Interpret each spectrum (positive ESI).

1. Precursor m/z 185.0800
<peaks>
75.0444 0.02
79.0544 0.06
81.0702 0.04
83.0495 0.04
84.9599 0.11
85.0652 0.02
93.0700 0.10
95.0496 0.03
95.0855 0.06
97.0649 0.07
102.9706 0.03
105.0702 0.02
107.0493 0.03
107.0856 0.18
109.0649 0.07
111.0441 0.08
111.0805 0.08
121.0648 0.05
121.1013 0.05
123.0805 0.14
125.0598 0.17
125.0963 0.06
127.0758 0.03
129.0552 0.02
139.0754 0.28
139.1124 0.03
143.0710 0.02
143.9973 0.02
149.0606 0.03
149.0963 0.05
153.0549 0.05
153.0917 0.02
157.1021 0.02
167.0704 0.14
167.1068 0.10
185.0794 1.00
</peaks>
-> Precursor loses H2O to 167.0704, CH2O2 to 139.0754, C2H4O2 to 125.0598, C2H2O3 to 111.0805. Small ions: 153.0917 C9H13O2+, 153.0549 C8H9O3+, 143.0710 C7H11O3+, 129.0552 C6H9O3+, 127.0758 C7H11O2+, 125.0963 C8H13O+, 125.0598 C7H9O2+, 123.0805 C8H11O+, 121.0648 C8H9O+, 111.0805 C7H11O+, 111.0441 C6H7O2+, 109.0649 C7H9O+, 107.0856 C8H11+, 107.0493 C7H7O+, 105.0702 C8H9+, 97.0649 C6H9O+, 95.0855 C7H11+, 95.0496 C6H7O+, 93.0700 C7H9+, 85.0652 C5H9O+, 83.0495 C5H7O+, 81.0702 C6H9+, 79.0544 C6H7+, 75.0444 C3H7O2+. Formula: undetermined. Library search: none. RT = 3.7 min

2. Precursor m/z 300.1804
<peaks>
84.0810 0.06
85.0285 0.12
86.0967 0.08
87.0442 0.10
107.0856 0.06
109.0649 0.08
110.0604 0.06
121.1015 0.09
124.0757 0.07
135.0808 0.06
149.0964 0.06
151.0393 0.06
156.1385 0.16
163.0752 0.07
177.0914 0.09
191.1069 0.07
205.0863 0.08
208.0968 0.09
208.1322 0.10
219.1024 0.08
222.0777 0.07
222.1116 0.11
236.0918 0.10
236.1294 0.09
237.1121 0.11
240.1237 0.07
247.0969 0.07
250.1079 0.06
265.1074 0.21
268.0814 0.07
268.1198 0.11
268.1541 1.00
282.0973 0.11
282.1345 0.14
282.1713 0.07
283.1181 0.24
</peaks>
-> Best ion formula, uncertain: C15H26NO5+. This scan alone may not settle the call. Confidence 0.90. RT = 3.8 min.
Peaks:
  282.1713 C15H24NO4+ loss of H2O
  268.1541 C14H22NO4+ loss of CH4O
  240.1237 C12H18NO4+ loss of C3H8O
  237.1121 C13H17O4+ loss of C2H9NO
  219.1024 C13H15O3+ loss of C2H11NO2
  205.0863 C12H13O3+ loss of C3H13NO2
  191.1069 C12H15O2+
  163.0752 C10H11O2+
  156.1385 C9H18NO+
  151.0393 C8H7O3+
  149.0964 C10H13O+
  135.0808 C9H11O+
  124.0757 C7H10NO+
  121.1015 C9H13+
  110.0604 C6H8NO+
  109.0649 C7H9O+
  107.0856 C8H11+
  87.0442 C4H7O2+
  86.0967 C5H12N+
  85.0285 C4H5O2+
  84.0810 C5H10N+

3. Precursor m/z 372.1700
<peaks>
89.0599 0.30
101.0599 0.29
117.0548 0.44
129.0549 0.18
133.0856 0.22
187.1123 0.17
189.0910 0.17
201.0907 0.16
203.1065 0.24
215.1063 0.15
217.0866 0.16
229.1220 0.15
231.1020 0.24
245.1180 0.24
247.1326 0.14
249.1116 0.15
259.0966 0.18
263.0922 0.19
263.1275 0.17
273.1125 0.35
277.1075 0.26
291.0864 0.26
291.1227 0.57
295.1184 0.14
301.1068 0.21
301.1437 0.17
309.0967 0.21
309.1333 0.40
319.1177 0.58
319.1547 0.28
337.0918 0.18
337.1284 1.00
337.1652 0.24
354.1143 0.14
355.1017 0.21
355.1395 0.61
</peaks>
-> Likely calcium adduct ion: CaC16H30NO6+. Confidence 0.80. RT = 3.8 min

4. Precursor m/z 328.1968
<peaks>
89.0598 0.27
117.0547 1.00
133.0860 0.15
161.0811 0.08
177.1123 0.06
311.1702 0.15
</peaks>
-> Likely COC(=O)COCCOCCOCCOCCOCCO (C13H26O8, [M+NH4]+). Likely class: Carboxylic acids and derivatives. Confidence 0.73. RT = 3.8 min.
Peaks:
  311.1702 C13H27O8+ loss of NH3
  177.1123 C8H17O4+ from *CCOCCOCCOCCO
  161.0811 C7H13O4+
  133.0860 C6H13O3+ from *CCOCCOCCO
  117.0547 C5H9O3+
  89.0598 C4H9O2+ from *CCOCCO
Chance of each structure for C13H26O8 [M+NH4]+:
  COC(=O)COCCOCCOCCOCCOCCO (0.73)
  not listed (0.27)

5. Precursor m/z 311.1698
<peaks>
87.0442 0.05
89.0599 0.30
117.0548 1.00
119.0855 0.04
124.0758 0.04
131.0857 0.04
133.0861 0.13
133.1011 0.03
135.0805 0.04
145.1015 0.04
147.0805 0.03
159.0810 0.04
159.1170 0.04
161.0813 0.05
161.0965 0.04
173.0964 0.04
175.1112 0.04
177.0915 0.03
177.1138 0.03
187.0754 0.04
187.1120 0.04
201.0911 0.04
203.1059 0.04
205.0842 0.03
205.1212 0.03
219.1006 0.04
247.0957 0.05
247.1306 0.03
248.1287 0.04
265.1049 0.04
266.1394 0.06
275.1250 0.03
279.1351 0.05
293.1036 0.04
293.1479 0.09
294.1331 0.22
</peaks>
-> [M+H]+ of C13H26O8; a weak lead is COC(=O)COCCOCCOCCOCCOCCO or something close to it. Confidence 0.51. RT = 3.8 min.
Peaks:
  161.0965 C11H13O+
  161.0813 C7H13O4+
  133.0861 C6H13O3+
  117.0548 C5H9O3+
  89.0599 C4H9O2+
  87.0442 C4H7O2+
Chance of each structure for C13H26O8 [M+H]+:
  COC(=O)COCCOCCOCCOCCOCCO (0.21)
  not listed (0.79)

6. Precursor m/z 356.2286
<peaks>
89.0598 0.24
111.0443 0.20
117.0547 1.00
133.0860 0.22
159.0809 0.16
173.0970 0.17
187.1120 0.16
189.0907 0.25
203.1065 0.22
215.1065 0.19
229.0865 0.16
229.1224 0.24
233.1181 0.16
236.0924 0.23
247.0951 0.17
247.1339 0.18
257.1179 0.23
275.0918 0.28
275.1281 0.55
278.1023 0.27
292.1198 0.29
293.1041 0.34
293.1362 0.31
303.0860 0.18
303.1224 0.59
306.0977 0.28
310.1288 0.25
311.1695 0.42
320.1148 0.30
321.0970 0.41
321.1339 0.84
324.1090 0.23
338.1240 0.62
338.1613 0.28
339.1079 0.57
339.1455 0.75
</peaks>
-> Precursor loses C2H7N to 311.1695. Small ions: 133.0860 C6H13O3+, 117.0547 C5H9O3+, 111.0443 C6H7O2+, 89.0598 C4H9O2+. Formula: undetermined. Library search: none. RT = 3.8 min

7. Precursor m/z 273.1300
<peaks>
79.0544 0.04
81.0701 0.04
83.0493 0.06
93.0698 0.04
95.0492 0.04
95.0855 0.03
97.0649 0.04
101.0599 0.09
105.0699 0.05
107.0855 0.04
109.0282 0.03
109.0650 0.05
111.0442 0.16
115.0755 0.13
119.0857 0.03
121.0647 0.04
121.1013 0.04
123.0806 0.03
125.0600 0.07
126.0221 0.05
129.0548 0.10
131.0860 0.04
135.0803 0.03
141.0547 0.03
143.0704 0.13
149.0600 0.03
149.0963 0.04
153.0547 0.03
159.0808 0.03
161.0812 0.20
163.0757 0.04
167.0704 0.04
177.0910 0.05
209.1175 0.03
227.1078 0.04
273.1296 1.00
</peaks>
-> Small ions: 161.0812 C7H13O4+, 149.0963 C10H13O+, 135.0803 C9H11O+, 131.0860 C10H11+, 123.0806 C8H11O+, 121.1013 C9H13+, 121.0647 C8H9O+, 119.0857 C9H11+, 115.0755 C6H11O2+, 109.0650 C7H9O+, 107.0855 C8H11+, 105.0699 C8H9+, 101.0599 C5H9O2+, 97.0649 C6H9O+, 95.0855 C7H11+, 95.0492 C6H7O+, 93.0698 C7H9+, 83.0493 C5H7O+, 81.0701 C6H9+, 79.0544 C6H7+. Formula: undetermined. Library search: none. RT = 3.8 min

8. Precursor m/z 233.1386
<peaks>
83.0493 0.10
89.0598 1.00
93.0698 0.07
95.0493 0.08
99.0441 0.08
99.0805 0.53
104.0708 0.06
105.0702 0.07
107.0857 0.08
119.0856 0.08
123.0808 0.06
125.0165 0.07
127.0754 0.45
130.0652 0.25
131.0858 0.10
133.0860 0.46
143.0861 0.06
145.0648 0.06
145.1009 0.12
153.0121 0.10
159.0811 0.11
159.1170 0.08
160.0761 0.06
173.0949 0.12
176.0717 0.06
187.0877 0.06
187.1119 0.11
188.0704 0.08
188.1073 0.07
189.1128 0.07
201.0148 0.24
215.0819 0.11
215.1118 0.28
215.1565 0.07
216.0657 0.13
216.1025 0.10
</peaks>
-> Small ions: 133.0860 C6H13O3+, 130.0652 C9H8N+, 127.0754 C7H11O2+, 99.0805 C6H11O+, 99.0441 C5H7O2+, 89.0598 C4H9O2+, 83.0493 C5H7O+. Formula candidates: C11H21O5+ (57% of fragment height). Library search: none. RT = 3.8 min

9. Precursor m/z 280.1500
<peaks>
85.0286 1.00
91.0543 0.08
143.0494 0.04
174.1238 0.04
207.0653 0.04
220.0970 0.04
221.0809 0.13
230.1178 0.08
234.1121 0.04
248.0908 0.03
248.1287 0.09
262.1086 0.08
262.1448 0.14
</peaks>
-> Small ions: 85.0286 C4H5O2+. Formula: undetermined. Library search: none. RT = 3.8 min

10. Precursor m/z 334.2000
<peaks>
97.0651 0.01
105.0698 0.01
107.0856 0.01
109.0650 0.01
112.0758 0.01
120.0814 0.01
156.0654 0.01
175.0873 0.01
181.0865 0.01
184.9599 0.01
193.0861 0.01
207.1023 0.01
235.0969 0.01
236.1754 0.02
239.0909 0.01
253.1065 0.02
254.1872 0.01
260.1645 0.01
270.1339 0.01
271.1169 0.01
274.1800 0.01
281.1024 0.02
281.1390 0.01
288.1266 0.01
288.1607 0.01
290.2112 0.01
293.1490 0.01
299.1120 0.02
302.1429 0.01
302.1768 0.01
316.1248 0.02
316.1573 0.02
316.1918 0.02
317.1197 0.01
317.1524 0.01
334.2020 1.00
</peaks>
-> Composition C19H28NO4+; not identified further. This scan alone may not settle the call. RT = 3.8 min

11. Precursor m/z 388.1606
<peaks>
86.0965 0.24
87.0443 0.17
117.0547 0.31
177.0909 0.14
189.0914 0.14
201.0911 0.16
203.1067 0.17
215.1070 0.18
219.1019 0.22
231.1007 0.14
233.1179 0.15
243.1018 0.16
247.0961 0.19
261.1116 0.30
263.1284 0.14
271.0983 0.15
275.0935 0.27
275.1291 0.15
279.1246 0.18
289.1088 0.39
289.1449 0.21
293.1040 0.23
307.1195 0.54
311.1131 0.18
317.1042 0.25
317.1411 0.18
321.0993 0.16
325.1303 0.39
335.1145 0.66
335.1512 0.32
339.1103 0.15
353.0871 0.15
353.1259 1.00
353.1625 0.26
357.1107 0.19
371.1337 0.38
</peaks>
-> Composition C17H26NO9+; not identified further. RT = 3.8 min

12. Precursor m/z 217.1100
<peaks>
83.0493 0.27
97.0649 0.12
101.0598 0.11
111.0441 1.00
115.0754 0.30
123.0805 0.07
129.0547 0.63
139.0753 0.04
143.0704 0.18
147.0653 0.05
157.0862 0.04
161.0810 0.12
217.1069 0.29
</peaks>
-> C10H17O5+; most likely C10H16O5 as [M+H]+. No structure assigned. Confidence 0.72. RT = 3.8 min.
Peaks:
  217.1069 C10H17O5+ (precursor)
  161.0810 C7H13O4+ loss of C3H4O
  157.0862 C8H13O3+ loss of C2H4O2
  147.0653 C6H11O4+ loss of C4H6O
  143.0704 C7H11O3+ loss of C3H6O2
  129.0547 C6H9O3+ loss of C4H8O2
  123.0805 C8H11O+ loss of C2H6O4
  115.0754 C6H11O2+
  111.0441 C6H7O2+
  101.0598 C5H9O2+
  97.0649 C6H9O+
  83.0493 C5H7O+

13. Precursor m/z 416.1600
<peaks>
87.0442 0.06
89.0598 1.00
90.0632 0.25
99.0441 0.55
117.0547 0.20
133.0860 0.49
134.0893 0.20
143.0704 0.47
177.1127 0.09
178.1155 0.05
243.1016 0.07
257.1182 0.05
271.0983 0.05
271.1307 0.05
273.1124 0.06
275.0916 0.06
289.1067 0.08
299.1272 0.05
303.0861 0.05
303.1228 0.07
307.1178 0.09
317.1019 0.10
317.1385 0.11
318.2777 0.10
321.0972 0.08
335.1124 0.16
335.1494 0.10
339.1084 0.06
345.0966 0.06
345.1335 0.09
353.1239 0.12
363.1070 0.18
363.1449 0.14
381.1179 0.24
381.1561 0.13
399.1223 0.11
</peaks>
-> Small ions: 143.0704 C7H11O3+, 133.0860 C6H13O3+, 117.0547 C5H9O3+, 99.0441 C5H7O2+, 89.0598 C4H9O2+, 87.0442 C4H7O2+. Formula: undetermined. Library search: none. RT = 3.8 min

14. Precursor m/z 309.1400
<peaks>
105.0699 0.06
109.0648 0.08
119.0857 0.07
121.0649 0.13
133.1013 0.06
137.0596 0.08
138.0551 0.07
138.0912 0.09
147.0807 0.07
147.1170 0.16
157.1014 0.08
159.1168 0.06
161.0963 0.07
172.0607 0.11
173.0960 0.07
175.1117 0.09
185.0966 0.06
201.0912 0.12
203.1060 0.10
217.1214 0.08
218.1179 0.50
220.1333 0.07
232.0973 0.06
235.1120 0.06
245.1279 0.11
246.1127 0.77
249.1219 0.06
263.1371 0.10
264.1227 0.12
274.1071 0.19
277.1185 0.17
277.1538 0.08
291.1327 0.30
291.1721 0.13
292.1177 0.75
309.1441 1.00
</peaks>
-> Likely calcium adduct ion: CaC10H27N3O3S+. Confidence 0.59. RT = 3.8 min

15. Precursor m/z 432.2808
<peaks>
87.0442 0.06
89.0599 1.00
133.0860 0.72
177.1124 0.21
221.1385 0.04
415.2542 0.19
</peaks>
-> Likely Nonaethylene glycol, OCCOCCOCCOCCOCCOCCOCCOCCOCCO (C18H38O10, [M+NH4]+). Likely class: Organooxygen compounds. Confidence 0.88. RT = 3.9 min.
Peaks:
  415.2542 C18H39O10+ loss of NH3
  177.1124 C8H17O4+ from *CCOCCOCCOCCO
  133.0860 C6H13O3+ from *CCOCCOCCO
  89.0599 C4H9O2+ from *CCOCCO
  87.0442 C4H7O2+
Chance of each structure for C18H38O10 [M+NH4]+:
  Nonaethylene glycol, OCCOCCOCCOCCOCCOCCOCCOCCOCCO (0.88)
  not listed (0.12)

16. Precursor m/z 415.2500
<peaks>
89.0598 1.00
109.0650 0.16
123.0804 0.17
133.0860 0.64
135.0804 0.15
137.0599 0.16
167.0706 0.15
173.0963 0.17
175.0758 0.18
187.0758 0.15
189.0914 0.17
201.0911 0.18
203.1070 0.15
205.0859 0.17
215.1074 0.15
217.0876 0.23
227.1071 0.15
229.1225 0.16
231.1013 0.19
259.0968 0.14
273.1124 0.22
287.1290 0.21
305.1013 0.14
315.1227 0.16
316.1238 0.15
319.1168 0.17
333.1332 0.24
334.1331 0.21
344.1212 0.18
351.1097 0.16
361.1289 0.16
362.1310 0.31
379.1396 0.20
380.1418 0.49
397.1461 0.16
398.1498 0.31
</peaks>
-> Small ions: 135.0804 C9H11O+, 133.0860 C6H13O3+, 123.0804 C8H11O+, 109.0650 C7H9O+, 89.0598 C4H9O2+. Formula: undetermined. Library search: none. RT = 3.9 min

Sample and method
Source given for the study: environmental samples
Acquired on: Q Exactive
Study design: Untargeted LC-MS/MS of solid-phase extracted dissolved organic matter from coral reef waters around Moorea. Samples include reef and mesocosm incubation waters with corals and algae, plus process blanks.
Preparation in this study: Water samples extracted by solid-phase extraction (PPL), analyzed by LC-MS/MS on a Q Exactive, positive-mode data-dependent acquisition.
Extract: solid-phase extraction (PPL)
Setting: coral reef, Moorea
Material: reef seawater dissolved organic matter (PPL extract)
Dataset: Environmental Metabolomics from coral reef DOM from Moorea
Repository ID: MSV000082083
